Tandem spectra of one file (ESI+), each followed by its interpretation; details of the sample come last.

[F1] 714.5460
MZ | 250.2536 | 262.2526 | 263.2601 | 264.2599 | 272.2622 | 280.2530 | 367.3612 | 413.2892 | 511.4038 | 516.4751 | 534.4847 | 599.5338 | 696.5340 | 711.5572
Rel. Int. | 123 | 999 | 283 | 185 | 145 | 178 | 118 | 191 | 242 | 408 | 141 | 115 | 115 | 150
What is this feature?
A weak lead: HexCer 34:2;O3, C40H75NO9, [M+H]+. This scan alone may not settle the call. (p = 0.67). RT = 610 s.
Peaks:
  262.2526 C18H32N+
  413.2892 C23H41O6+
  516.4751 C34H62NO2+
  534.4847 C34H64NO3+

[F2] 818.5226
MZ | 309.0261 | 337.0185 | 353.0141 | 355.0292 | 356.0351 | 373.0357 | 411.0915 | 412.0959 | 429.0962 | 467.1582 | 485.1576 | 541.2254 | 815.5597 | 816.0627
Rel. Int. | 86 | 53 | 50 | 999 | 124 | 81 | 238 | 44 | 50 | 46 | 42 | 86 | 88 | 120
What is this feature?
Best ion formula, uncertain: C42H76NO14+. Another ion of the same compound would help confirm this. (p = 0.79). RT = 610 s.
Peaks:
  337.0185 C14H9O10+
  353.0141 C14H9O11+
  355.0292 C14H11O11+
  411.0915 C18H19O11+

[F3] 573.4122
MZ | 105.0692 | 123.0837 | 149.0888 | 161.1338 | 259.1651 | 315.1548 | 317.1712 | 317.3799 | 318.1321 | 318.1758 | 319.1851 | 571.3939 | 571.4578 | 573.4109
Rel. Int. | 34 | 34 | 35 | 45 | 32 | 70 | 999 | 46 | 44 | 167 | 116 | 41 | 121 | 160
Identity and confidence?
Best ion formula, uncertain: C33H58NaO6+. This scan alone may not settle the call. (p = 0.79). RT = 611 s.
Peaks:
  315.1548 C17H24NaO4+
  317.1712 C17H26NaO4+
  573.4109 C33H58NaO6+ (precursor)

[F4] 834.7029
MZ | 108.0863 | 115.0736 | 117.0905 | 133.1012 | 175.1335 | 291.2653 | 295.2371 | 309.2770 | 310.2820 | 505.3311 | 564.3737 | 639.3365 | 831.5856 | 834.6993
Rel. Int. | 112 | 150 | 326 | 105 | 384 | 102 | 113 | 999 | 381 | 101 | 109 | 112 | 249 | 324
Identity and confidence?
Low-mass fragments fit 133.1012 C10H13+. RT = 615 s

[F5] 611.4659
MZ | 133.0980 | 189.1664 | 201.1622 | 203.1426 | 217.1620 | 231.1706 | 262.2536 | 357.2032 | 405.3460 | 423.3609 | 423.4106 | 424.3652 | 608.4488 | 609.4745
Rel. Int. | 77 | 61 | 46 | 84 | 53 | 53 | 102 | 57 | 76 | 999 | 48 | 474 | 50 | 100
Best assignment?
The ion is C39H63O5+. This scan alone may not settle the call. (p = 0.93). RT = 617 s.
Peaks:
  201.1622 C15H21+
  203.1426 C14H19O+
  357.2032 C22H29O4+
  423.3609 C30H47O+

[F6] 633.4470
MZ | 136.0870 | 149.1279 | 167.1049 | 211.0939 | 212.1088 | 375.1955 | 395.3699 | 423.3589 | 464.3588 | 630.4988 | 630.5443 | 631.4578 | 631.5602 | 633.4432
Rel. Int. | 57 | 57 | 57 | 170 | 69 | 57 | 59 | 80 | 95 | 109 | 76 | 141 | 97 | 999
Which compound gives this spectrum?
The ion is C39H62NaO5+. Another ion of the same compound would help confirm this. RT = 617 s

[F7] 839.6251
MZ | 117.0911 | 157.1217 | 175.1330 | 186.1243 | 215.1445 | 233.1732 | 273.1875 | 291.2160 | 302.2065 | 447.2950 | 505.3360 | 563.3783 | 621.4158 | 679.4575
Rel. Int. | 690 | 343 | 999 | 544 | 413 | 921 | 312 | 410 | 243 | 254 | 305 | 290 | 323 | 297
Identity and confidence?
Low-mass fragments fit 117.0911 C6H13O2+. RT = 618 s

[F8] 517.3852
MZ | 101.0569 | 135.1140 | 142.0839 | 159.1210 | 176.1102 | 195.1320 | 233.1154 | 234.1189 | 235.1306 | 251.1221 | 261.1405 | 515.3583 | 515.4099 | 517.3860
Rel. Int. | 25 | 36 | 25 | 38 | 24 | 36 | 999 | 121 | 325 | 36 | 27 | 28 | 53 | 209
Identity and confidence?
Best ion formula, uncertain: C30H54NaO5+. Another ion of the same compound would help confirm this. (p = 0.56). RT = 620 s.
Peaks:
  233.1154 C14H17O3+
  235.1306 C12H20NaO3+
  517.3860 C30H54NaO5+ (precursor)

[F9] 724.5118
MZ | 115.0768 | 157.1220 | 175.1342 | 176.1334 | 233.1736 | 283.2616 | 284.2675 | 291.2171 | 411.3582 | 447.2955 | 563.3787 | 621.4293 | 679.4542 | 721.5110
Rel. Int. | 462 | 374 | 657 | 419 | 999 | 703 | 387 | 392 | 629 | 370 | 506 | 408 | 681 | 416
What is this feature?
Precursor loses C2H7N to 679.4542. Low-mass fragments fit 157.1220 C9H17O2+. RT = 621 s

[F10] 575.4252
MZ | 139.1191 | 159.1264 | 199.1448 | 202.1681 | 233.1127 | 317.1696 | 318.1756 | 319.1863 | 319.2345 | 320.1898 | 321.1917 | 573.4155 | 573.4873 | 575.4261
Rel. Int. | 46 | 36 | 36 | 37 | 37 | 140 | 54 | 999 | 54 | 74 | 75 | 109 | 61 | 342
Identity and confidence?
Likely formula C33H60O6 ([M+Na]+, ion C33H60NaO6+). This scan alone may not settle the call. (p = 0.90). RT = 621 s.
Peaks:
  319.1863 C17H28NaO4+
  575.4261 C33H60NaO6+ (precursor)

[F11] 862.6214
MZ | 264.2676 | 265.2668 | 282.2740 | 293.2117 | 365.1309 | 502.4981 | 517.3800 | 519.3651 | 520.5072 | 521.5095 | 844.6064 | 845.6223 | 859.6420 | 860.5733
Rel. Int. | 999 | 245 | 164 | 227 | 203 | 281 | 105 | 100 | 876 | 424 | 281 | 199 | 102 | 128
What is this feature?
Probably Hex2Cer 34:1;O2, C46H87NO13, as [M+H]+. (p = 0.84). RT = 622 s.
Peaks:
  264.2676 C18H34N+
  293.2117 C18H29O3+
  502.4981 C34H64NO+
  520.5072 C34H66NO2+
  845.6223 C46H87NO12+•

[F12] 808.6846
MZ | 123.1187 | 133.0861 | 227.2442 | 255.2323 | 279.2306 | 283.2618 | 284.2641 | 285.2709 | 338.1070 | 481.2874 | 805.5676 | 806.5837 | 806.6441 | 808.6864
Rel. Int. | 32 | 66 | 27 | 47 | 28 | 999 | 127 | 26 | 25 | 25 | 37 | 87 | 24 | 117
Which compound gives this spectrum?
Best ion formula, uncertain: C45H94NO10+. (p = 0.59). RT = 625 s.
Peaks:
  255.2323 C16H31O2+
  283.2618 C18H35O2+
  808.6864 C45H94NO10+ (precursor)
Ranked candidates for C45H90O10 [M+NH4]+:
  CCCCCCCCCCCCCCCC(=O)OCCOCCOCCOCCOCCOCCOCCOCCOCCCCCCCCCCCCC, p=48%
  not listed, p=52%

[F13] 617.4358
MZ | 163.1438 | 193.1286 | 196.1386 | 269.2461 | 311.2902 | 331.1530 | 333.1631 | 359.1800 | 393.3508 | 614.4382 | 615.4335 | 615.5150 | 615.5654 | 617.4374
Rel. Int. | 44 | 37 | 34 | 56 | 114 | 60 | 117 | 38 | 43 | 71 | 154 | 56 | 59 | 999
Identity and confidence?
Low-mass fragments fit 163.1438 C7H19N2O2+. RT = 626 s

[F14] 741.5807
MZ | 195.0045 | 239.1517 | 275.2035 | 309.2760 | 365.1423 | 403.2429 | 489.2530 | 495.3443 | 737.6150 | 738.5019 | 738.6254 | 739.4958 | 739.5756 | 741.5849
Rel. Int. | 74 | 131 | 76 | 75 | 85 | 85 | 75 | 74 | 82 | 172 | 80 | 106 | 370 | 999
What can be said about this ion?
Unknown. RT = 627 s

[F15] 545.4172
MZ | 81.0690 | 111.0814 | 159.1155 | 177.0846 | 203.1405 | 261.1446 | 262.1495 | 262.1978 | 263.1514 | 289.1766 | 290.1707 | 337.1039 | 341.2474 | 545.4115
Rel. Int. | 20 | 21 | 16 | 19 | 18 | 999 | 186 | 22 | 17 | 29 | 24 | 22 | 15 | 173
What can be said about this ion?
Best ion formula, uncertain: C32H58NaO5+. (p = 0.80). RT = 629 s.
Peaks:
  261.1446 C14H22NaO3+
  545.4115 C32H58NaO5+ (precursor)

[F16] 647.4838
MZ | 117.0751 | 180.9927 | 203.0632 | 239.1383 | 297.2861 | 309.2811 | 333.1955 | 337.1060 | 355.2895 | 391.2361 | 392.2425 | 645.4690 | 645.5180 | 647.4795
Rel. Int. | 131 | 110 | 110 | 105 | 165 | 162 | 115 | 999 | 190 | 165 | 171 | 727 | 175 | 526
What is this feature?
No annotation. RT = 629 s

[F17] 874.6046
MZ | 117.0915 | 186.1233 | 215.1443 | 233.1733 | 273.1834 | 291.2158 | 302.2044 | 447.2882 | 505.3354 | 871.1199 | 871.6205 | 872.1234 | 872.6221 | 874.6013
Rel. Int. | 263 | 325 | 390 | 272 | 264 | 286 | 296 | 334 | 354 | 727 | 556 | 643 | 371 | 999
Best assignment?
Low-mass fragments fit 117.0915 C6H13O2+. RT = 632 s

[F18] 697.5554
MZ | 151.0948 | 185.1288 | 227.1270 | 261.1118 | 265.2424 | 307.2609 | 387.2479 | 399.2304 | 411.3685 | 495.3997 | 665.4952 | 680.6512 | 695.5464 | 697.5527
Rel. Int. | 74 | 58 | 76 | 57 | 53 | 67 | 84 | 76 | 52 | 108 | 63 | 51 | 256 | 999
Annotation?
Unknown. RT = 632 s

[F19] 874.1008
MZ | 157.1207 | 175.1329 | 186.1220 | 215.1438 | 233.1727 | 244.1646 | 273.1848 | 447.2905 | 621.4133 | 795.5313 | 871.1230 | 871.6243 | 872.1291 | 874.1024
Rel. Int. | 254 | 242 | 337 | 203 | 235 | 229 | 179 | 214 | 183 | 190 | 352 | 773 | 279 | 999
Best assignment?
No annotation. RT = 633 s

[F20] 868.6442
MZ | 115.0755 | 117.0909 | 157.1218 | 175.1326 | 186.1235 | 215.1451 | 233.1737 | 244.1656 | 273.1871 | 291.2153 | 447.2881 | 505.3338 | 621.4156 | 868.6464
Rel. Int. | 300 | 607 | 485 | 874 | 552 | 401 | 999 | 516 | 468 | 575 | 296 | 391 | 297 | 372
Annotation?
Low-mass fragments fit 157.1218 C9H17O2+, 117.0909 C6H13O2+, 115.0755 C6H11O2+. RT = 634 s

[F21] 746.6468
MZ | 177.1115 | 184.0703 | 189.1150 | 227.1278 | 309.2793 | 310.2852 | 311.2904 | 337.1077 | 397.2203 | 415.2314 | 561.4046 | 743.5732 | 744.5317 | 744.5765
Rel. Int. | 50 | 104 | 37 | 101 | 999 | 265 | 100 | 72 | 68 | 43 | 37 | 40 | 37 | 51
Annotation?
Best ion formula, uncertain: C43H88NO8+. Another ion of the same compound would help confirm this. (p = 0.58). RT = 638 s.
Peaks:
  227.1278 C12H19O4+
  309.2793 C20H37O2+

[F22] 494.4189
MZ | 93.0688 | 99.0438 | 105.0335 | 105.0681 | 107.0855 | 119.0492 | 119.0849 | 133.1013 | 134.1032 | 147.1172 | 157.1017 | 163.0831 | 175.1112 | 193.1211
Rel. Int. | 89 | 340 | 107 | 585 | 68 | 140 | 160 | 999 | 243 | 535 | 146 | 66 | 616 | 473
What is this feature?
Likely formula C30H52O4 ([M+NH4]+, ion C30H56NO4+). (p = 0.77). RT = 647 s.
Peaks:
  93.0688 C7H9+
  99.0438 C5H7O2+
  105.0335 C7H5O+
  107.0855 C8H11+
  119.0492 C8H7O+
  119.0849 C9H11+
  133.1013 C10H13+
  147.1172 C11H15+
  157.1017 C12H13+
  175.1112 C12H15O+
  193.1211 C12H17O2+

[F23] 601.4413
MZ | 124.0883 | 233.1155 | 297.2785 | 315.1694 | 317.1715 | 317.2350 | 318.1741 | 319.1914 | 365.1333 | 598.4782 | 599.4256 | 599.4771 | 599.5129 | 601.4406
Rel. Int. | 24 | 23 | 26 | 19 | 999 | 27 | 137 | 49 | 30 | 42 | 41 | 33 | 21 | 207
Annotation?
Best ion formula, uncertain: C37H61O6+. This scan alone may not settle the call. Much of the strong signal is not assigned to this ion. RT = 647 s

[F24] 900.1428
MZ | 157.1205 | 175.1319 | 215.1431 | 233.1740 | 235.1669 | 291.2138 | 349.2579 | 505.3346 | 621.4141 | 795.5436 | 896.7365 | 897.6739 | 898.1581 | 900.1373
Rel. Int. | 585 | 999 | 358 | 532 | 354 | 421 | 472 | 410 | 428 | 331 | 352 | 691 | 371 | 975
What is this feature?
Not annotated. RT = 648 s

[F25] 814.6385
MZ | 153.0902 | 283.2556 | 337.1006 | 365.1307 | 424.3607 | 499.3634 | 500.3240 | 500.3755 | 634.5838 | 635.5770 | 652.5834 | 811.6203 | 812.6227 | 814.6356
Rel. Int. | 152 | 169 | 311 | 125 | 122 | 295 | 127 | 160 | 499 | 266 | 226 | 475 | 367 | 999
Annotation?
Best ion formula, uncertain: C46H88NO10+. RT = 649 s

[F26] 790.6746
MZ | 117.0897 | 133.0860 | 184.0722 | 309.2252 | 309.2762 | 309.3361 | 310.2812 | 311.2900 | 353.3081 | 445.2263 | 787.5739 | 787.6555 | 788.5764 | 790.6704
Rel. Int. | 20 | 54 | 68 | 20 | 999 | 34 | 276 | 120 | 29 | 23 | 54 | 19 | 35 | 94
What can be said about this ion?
Best ion formula, uncertain: C45H92NO9+. This scan alone may not settle the call. RT = 650 s

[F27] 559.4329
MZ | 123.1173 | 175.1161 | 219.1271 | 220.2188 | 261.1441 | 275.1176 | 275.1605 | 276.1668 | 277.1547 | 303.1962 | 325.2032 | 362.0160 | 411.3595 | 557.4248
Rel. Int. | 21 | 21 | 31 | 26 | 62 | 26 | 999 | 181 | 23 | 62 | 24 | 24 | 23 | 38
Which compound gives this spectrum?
Best ion formula, uncertain: C33H60NaO5+. (p = 0.77). RT = 653 s.
Peaks:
  261.1441 C14H22NaO3+
  275.1605 C15H24NaO3+
  303.1962 C19H27O3+

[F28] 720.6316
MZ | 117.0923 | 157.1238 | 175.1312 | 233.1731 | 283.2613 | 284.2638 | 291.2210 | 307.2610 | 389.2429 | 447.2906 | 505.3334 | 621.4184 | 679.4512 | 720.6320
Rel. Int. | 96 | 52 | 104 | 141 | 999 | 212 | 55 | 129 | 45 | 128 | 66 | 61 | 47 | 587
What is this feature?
Tentatively CCCCCCCCCCCCCCCC(=O)OCCOCCOCCOCCOCCOCCOCCCCCCCCCCCCC or a related isomer (C41H82O8, [M+NH4]+). This scan alone may not settle the call. (p = 0.59). RT = 654 s.
Peaks:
  233.1731 C12H25O4+
  283.2613 C18H35O2+
  307.2610 C20H35O2+
  720.6320 C41H86NO8+ (precursor)
Ranked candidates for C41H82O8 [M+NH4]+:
  CCCCCCCCCCCCCCCC(=O)OCCOCCOCCOCCOCCOCCOCCCCCCCCCCCCC, p=59%
  not listed, p=41%

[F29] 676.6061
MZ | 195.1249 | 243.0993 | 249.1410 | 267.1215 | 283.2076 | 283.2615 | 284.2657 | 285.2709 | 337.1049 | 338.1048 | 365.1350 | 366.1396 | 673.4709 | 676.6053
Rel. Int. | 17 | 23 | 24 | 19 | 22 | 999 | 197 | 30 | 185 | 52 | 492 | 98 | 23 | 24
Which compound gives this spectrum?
[M+NH4]+ of C39H78O7; probably CCCCCCCCCCCCCCCC(=O)OCCOCCOCCOCCOCCOCCCCCCCCCCCCC or a near isomer. (p = 0.72). RT = 656 s.
Peaks:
  283.2615 C18H35O2+
  676.6053 C39H82NO7+ (precursor)
Ranked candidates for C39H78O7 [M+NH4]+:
  CCCCCCCCCCCCCCCC(=O)OCCOCCOCCOCCOCCOCCCCCCCCCCCCC, p=72%
  not listed, p=28%

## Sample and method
Sample origin: Homo sapiens
MS platform: maXis
Study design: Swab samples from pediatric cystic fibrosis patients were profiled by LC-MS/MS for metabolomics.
Clinical group: pediatric cystic fibrosis
Method: maXis LC-MS/MS
Project: Pediatric CF samples
Accession: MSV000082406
